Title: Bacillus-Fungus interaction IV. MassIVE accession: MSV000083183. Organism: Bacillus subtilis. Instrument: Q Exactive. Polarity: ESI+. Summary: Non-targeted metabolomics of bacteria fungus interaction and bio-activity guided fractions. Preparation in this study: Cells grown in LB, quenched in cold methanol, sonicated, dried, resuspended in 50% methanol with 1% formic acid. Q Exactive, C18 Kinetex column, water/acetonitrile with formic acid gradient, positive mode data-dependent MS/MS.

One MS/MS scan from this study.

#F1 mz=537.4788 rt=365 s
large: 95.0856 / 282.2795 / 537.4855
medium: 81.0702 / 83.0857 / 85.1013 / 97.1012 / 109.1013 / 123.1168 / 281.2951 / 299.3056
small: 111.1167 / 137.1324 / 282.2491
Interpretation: Tentative composition C34H63O4+. What was isolated is the M+2 isotope of that ion.
